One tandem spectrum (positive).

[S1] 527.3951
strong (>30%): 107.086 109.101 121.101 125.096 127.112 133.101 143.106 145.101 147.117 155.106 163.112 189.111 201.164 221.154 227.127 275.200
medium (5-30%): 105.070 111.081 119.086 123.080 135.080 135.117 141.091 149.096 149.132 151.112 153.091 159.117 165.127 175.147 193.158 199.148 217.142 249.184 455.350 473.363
Low-mass fragments fit 165.127 C11H17O+, 163.112 C11H15O+, 159.117 C12H15+, 151.112 C10H15O+, 149.132 C11H17+, 147.117 C11H15+, 145.101 C11H13+, 143.106 C8H15O2+, 141.091 C8H13O2+, 135.117 C10H15+, 133.101 C10H13+, 127.112 C8H15O+, 125.096 C8H13O+, 123.080 C8H11O+, 119.086 C9H11+, 111.081 C7H11O+, 109.101 C8H13+, 107.086 C8H11+, 105.070 C8H9+. Elutes at 282 s.

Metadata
Listed for the study as a whole: Homo sapiens, Felis catus
Acquired on: qExactive
Study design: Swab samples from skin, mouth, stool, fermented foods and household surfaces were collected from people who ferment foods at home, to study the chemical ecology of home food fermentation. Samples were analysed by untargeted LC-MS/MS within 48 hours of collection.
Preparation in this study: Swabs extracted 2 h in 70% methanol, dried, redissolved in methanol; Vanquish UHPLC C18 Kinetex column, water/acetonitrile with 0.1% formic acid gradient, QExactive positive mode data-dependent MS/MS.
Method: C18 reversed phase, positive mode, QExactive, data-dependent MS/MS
Extract: 70% methanol swab extract
Dataset: Fermentation Festival Samples GNPS
